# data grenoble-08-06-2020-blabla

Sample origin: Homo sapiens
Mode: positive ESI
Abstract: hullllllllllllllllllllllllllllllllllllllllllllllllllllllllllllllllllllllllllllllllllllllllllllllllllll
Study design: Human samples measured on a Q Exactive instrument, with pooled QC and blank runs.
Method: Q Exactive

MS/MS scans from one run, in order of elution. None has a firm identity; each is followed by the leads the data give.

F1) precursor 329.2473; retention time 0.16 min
67.055 = 14 "C5H7+" | 69.070 = 7 "C5H9+" | 72.081 = 7 | 77.042 = 8 | 79.055 = 8 "C6H7+" | 81.071 = 14 "C6H9+" | 91.054 = 8 "C7H7+" | 93.037 = 8 | 93.070 = 17 "C7H9+" | 95.086 = 10 "C7H11+" | 105.070 = 10 "C8H9+" | 107.086 = 9 "C8H11+" | 109.101 = 5 "C8H13+" | 117.070 = 8 "C9H9+" | 119.086 = 10 "C9H11+" | 121.101 = 9 "C9H13+" | 131.086 = 10 "C10H11+" | 133.101 = 10 "C10H13+" | 145.102 = 9 "C11H13+" | 159.117 = 6 "C12H15+" | 161.133 = 6 "C12H17+" | 173.132 = 6 "C13H17+" | 208.883 = 6 | 226.894 = 17 | 264.873 = 19 | 282.884 = 13 | 311.236 = 10 | 329.247 = 100 "precursor"
Annotation: Ion formula C22H33O2+; adduct and structure open.

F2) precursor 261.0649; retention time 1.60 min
71.991 = 4 "C2H2NS+" | 86.024 = 4 "C3H4NO2+" | 99.001 = 5 "C3H3N2S+" | 116.028 = 20 "C3H6N3S+" | 125.004 = 14 "C4H3N3S+•" | 126.012 = 90 "C4H4N3S+" | 144.022 = 88 "C4H6N3OS+" | 156.023 = 4 "C5H6N3OS+" | 243.054 = 100
Annotation: Ion C8H13N4O4S+, likely [M+H]+ of C8H12N4O4S; structure open.
Candidates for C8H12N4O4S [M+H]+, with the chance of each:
- CON=C(C(=O)NCC(O)O)c1csc(N)n1 0.21
- something else 0.79

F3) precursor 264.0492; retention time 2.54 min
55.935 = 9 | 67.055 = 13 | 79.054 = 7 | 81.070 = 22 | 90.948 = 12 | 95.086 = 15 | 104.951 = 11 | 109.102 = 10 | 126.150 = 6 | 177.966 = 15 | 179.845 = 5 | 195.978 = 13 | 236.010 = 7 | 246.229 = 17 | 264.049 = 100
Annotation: Low-mass fragments fit 81.070 C6H9+, 79.054 C6H7+, 67.055 C5H7+. No formula scored well. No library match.
